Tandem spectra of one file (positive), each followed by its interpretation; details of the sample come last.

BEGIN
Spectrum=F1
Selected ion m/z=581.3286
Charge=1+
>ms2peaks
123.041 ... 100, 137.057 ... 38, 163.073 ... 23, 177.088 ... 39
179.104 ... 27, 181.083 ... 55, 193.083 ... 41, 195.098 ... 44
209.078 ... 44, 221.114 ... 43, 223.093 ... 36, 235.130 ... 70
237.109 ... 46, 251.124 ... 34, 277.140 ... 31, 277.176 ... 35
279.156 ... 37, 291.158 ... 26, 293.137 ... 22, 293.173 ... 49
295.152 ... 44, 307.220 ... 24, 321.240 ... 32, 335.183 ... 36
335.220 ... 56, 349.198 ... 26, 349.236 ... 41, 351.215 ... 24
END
C29H50NaO10+; most likely C29H50O10 as [M+Na]+. No structure assigned. A better scan would help confirm this. Retention time: 9.0 min.
Peak formulas, by exact mass: 137.057: C6H10NaO2+ | 163.073: C8H12NaO2+ | 177.088: C9H14NaO2+ | 179.104: C9H16NaO2+ | 181.083: C8H14NaO3+ | 193.083: C9H14NaO3+ | 195.098: C9H16NaO3+ | 209.078: C9H14NaO4+ | 221.114: C11H18NaO3+ | 223.093: C10H16NaO4+ | 235.130: C12H20NaO3+ | 237.109: C11H18NaO4+ | 251.124: C12H20NaO4+ | 277.140: C14H22NaO4+ | 277.176: C15H26NaO3+ | 279.156: C14H24NaO4+ | 293.137: C16H21O5+

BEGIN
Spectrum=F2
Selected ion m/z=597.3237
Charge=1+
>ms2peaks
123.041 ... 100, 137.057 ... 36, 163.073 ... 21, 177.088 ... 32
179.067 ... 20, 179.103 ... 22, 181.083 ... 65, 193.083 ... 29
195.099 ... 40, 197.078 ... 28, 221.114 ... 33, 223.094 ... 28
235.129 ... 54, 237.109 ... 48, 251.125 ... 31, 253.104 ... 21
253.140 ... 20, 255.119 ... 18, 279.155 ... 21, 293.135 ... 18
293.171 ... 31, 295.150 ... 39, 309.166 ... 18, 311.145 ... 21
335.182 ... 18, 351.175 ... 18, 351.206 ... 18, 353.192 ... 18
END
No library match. Tentative formulas, best first: C29H50NaO11+, score 0.13. Retention time: 9.0 min.

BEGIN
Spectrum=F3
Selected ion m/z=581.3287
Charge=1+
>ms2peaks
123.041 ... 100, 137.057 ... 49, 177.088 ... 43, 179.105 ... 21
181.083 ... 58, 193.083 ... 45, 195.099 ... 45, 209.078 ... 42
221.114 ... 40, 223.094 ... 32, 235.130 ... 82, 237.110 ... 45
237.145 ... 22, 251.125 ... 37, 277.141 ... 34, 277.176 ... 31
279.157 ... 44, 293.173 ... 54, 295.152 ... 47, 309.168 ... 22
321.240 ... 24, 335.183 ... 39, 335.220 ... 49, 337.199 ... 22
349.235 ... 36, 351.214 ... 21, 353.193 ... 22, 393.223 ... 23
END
C29H50NaO10+; most likely C29H50O10 as [M+Na]+. No structure assigned. A better scan would help confirm this. Retention time: 9.0 min.
Peak formulas, by exact mass: 137.057: C6H10NaO2+ | 177.088: C9H14NaO2+ | 179.105: C9H16NaO2+ | 181.083: C8H14NaO3+ | 193.083: C9H14NaO3+ | 195.099: C9H16NaO3+ | 209.078: C9H14NaO4+ | 221.114: C11H18NaO3+ | 223.094: C10H16NaO4+ | 235.130: C12H20NaO3+ | 237.110: C11H18NaO4+ | 237.145: C12H22NaO3+ | 277.176: C15H26NaO3+ | 393.223: C20H34NaO6+

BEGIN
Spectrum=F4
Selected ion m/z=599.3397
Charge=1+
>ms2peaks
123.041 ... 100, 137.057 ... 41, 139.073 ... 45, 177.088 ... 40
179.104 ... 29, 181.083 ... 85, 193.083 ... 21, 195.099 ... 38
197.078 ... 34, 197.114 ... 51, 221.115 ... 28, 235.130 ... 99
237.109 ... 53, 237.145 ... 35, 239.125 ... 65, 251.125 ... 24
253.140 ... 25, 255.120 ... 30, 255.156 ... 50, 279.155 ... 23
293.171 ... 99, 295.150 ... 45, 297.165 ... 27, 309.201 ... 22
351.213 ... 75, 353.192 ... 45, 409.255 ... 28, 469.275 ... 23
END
Ion formula probably C29H52NaO11+. Another ion of the same compound would help confirm this. Retention time: 9.0 min.
Peak formulas, by exact mass: 137.057: C6H10NaO2+ | 139.073: C6H12NaO2+ | 177.088: C9H14NaO2+ | 179.104: C9H16NaO2+ | 181.083: C8H14NaO3+ | 193.083: C9H14NaO3+ | 195.099: C9H16NaO3+ | 197.078: C8H14NaO4+ | 197.114: C9H18NaO3+ | 221.115: C11H18NaO3+ | 235.130: C12H20NaO3+ | 237.109: C11H18NaO4+ | 237.145: C12H22NaO3+ | 239.125: C11H20NaO4+ | 251.125: C12H20NaO4+ | 253.140: C12H22NaO4+ | 255.156: C12H24NaO4+ | 279.155: C14H24NaO4+ | 293.171: C15H26NaO4+ | 295.150: C14H24NaO5+ | 309.201: C16H30NaO4+

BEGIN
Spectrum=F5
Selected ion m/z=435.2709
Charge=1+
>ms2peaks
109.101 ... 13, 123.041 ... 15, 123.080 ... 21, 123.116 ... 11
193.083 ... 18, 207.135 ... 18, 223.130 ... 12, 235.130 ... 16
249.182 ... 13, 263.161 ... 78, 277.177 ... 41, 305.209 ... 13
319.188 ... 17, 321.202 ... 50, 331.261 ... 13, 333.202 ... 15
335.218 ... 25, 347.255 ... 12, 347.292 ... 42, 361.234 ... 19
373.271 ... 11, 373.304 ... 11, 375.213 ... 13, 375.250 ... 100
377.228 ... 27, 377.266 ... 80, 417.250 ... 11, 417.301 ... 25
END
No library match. Tentative formulas, best first: C23H40NaO6+, score 0.11. Losses from the precursor: C2H4O2 to 375.250. Low-mass fragments fit 123.116 C9H15+, 109.101 C8H13+. Retention time: 9.1 min.

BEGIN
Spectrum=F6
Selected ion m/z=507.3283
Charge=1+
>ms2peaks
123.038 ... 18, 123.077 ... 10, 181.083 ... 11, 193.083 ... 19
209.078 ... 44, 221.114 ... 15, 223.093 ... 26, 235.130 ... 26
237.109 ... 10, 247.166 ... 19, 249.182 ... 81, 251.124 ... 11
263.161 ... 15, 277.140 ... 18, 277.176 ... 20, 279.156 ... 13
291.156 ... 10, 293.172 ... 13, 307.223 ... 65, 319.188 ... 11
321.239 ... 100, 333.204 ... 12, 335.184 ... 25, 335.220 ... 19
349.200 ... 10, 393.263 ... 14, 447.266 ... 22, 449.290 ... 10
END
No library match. Tentative formulas, best first: C27H48NaO7+, score 0.13. Retention time: 9.1 min.

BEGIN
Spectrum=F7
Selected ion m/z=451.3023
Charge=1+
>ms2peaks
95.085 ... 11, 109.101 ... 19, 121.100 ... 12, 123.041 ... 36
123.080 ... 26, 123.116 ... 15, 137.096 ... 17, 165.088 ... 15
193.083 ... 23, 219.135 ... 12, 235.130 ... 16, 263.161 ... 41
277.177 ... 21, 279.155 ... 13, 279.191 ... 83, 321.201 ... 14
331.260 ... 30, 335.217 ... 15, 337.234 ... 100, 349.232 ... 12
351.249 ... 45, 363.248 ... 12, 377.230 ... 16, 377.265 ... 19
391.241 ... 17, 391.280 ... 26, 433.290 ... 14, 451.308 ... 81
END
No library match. Tentative formulas, best first: C24H44NaO6+, score 0.40. Losses from the precursor: H2O to 433.290, C2H4O2 to 391.280. Low-mass fragments fit 123.116 C9H15+, 121.100 C9H13+, 109.101 C8H13+, 95.085 C7H11+. Retention time: 9.2 min.

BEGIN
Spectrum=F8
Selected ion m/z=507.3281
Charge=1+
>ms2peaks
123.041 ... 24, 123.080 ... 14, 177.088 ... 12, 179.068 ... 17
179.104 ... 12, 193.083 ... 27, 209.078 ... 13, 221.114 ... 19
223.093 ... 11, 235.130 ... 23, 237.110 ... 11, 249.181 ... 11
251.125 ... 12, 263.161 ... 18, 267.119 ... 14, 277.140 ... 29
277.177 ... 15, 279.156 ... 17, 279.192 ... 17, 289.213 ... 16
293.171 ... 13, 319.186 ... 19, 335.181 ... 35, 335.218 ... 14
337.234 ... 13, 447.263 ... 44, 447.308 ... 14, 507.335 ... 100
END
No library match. No formula scored well. Losses from the precursor: C2H4O2 to 447.308. Retention time: 9.2 min.

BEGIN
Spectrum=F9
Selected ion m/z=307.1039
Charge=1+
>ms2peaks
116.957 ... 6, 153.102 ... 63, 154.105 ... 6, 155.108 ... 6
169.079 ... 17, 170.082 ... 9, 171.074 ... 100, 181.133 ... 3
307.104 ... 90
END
Ion formula probably C12H22N2O3PS+. What was isolated is the M+2 isotope of that ion. Retention time: 9.3 min.

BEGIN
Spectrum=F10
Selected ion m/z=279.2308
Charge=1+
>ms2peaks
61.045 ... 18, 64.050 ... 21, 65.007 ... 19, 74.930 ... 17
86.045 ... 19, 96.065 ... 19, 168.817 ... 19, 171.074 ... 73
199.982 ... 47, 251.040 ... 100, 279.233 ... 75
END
Ion formula C18H31O2+; adduct and structure open. A better scan would help confirm this. Retention time: 9.3 min.

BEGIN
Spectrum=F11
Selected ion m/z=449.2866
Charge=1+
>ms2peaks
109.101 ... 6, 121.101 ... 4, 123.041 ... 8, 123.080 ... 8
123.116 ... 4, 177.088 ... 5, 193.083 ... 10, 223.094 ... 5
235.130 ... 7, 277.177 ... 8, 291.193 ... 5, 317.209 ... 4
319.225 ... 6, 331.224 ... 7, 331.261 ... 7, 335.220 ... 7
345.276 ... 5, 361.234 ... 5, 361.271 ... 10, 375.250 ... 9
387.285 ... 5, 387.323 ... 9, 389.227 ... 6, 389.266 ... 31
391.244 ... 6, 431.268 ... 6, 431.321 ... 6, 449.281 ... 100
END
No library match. Tentative formulas, best first: C24H42NaO6+, score 0.08. Losses from the precursor: C2H4O2 to 389.266. Low-mass fragments fit 123.116 C9H15+, 121.101 C9H13+, 109.101 C8H13+. Retention time: 9.4 min.

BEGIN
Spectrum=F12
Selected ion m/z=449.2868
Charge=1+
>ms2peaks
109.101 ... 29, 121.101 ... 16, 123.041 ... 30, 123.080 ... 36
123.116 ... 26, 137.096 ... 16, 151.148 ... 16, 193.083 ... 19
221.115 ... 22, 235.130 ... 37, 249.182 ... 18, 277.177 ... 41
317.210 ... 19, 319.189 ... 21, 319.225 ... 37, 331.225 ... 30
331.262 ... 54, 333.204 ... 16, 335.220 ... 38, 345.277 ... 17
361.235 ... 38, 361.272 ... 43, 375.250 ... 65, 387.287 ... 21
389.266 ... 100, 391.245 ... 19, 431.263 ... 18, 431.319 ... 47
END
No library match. Tentative formulas, best first: C24H42NaO6+, score 0.11. Losses from the precursor: C2H4O2 to 389.266. Low-mass fragments fit 151.148 C11H19+, 123.116 C9H15+, 121.101 C9H13+, 109.101 C8H13+. Retention time: 9.5 min.

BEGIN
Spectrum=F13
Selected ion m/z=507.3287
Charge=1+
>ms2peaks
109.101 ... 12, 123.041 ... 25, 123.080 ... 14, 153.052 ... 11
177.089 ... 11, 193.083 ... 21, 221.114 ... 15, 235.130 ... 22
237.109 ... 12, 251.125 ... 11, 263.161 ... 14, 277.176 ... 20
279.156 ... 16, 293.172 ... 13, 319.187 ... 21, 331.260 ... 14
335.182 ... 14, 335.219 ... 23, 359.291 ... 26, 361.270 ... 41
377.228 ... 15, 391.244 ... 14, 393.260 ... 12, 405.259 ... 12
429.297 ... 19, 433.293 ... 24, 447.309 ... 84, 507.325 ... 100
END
Ion formula probably C27H48NaO7+. Another ion of the same compound would help confirm this. Retention time: 9.5 min.
Peak formulas, by exact mass: 109.101: C8H13+ | 153.052: C6H10NaO3+ | 177.089: C9H14NaO2+ | 193.083: C9H14NaO3+ | 221.114: C11H18NaO3+ | 235.130: C12H20NaO3+ | 237.109: C11H18NaO4+ | 263.161: C14H24NaO3+ | 277.176: C15H26NaO3+ | 319.187: C17H28NaO4+ | 335.182: C17H28NaO5+ | 361.270: C21H38NaO3+ | 377.228: C20H34NaO5+ | 391.244: C21H36NaO5+ | 507.325: precursor

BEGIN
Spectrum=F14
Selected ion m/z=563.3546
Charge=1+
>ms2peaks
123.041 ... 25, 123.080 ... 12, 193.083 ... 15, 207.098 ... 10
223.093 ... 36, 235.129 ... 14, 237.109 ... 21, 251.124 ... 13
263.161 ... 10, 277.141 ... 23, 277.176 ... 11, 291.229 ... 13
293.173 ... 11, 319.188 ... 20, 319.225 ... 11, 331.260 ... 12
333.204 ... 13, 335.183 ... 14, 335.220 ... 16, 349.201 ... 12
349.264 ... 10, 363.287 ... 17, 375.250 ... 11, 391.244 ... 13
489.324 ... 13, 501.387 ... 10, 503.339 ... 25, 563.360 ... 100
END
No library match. No formula scored well. Retention time: 9.6 min.

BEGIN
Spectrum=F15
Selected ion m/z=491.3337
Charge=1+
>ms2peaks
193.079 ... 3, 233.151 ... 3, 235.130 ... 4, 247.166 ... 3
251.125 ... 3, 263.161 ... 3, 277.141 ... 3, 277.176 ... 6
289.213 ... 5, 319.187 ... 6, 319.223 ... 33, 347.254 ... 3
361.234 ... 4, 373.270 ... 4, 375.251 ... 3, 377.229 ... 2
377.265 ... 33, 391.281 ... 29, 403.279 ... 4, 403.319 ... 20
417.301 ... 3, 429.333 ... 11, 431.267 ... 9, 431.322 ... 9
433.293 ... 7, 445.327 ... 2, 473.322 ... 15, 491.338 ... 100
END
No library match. Tentative formulas, best first: C27H48NaO6+, score 0.27. Losses from the precursor: H2O to 473.322. Retention time: 9.7 min.

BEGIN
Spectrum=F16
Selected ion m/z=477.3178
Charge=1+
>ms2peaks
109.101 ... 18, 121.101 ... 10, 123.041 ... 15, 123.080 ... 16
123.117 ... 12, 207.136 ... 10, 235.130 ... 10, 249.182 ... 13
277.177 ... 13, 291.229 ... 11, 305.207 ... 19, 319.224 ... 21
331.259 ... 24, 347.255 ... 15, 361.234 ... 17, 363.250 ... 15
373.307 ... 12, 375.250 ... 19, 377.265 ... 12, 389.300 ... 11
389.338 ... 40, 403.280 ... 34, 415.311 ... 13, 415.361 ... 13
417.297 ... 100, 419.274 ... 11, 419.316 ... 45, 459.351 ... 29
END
Ion formula probably C26H46NaO6+. Retention time: 9.7 min.
Peak formulas, by exact mass: 109.101: C8H13+ | 121.101: C9H13+ | 123.117: C9H15+ | 207.136: C11H20NaO2+ | 235.130: C12H20NaO3+ | 305.207: C17H30NaO3+ | 331.259: C20H36NaO2+ | 361.234: C20H34NaO4+ | 389.300: C23H42NaO3+ (loss of C3H4O3) | 419.274: C23H40NaO5+ (loss of C3H6O) | 419.316: C26H43O4+ (loss of H3NaO2)

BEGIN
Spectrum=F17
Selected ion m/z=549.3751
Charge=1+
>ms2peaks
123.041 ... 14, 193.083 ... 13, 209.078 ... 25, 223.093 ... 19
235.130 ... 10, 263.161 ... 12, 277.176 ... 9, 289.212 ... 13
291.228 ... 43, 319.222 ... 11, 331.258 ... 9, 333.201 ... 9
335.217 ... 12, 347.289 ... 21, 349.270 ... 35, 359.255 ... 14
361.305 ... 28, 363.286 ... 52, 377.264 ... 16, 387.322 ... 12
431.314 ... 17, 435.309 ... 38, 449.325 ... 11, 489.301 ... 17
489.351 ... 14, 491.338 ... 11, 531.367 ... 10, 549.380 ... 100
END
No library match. Tentative formulas, best first: C30H54NaO7+, score 0.62. If right, neutral C30H54O7, [M+Na]+. Under C30H54NaO7+: assigned ions: 531.367 C30H52NaO6+, 489.351 C28H50NaO5+, 377.264 C21H38NaO4+, 361.305 C22H42NaO2+, 359.255 C21H36NaO3+, 349.270 C20H38NaO3+, 347.289 C21H40NaO2+, 335.217 C18H32NaO4+, 333.201 C18H30NaO4+, 331.258 C20H36NaO2+, 319.222 C18H32NaO3+, 291.228 C17H32NaO2+, 289.212 C17H30NaO2+, 277.176 C15H26NaO3+, 263.161 C14H24NaO3+, 235.130 C12H20NaO3+, 223.093 C10H16NaO4+, 209.078 C9H14NaO4+, 193.083 C9H14NaO3+. Losses from the precursor: C2H4O2 to 489.351, C6H10O5 to 387.322. Retention time: 9.8 min.

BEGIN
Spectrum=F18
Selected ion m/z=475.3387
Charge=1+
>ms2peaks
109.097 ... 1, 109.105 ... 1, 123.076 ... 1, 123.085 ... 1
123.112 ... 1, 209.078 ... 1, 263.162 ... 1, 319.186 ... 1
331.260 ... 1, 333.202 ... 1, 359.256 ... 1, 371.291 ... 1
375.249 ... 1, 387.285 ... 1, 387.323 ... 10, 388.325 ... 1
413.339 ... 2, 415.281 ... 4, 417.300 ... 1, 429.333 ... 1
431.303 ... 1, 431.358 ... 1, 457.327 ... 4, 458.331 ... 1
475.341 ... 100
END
C27H48NaO5+; most likely C27H48O5 as [M+Na]+. No structure assigned. Retention time: 9.9 min.
Peak formulas, by exact mass: 209.078: C9H14NaO4+ | 319.186: C17H28NaO4+ | 333.202: C18H30NaO4+ | 359.256: C21H36NaO3+ | 375.249: C21H36NaO4+ | 413.339: C26H46NaO2+ (loss of CH2O3) | 415.281: C24H40NaO4+ (loss of C3H8O) | 429.333: C26H46NaO3+ (loss of CH2O2) | 457.327: C27H46NaO4+ (loss of H2O) | 475.341: precursor

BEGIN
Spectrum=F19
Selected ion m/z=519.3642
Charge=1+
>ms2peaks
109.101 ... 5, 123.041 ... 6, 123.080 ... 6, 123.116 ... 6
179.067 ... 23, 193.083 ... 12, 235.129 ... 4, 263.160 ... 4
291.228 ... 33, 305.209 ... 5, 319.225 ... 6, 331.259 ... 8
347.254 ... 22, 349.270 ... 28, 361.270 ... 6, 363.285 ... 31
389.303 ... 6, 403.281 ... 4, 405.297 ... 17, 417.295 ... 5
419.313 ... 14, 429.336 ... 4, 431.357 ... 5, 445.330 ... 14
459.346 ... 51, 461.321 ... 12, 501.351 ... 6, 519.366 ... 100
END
C29H52NaO6+; most likely C29H52O6 as [M+Na]+. No structure assigned. Retention time: 10.0 min.
Peak formulas, by exact mass: 109.101: C8H13+ | 123.116: C9H15+ | 179.067: C8H12NaO3+ | 193.083: C9H14NaO3+ | 235.129: C12H20NaO3+ | 263.160: C14H24NaO3+ | 291.228: C17H32NaO2+ | 331.259: C20H36NaO2+ | 347.254: C20H36NaO3+ | 349.270: C20H38NaO3+ | 363.285: C21H40NaO3+ | 403.281: C23H40NaO4+ | 417.295: C24H42NaO4+ | 461.321: C26H46NaO5+ (loss of C3H6O) | 501.351: C29H50NaO5+ (loss of H2O) | 519.366: precursor

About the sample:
Instrument: LTQ Orbitrap Elite
Study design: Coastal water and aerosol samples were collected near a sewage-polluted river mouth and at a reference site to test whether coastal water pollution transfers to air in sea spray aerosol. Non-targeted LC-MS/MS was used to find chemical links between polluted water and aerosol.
Material: sea spray aerosol on filter
Run type: standard
Study: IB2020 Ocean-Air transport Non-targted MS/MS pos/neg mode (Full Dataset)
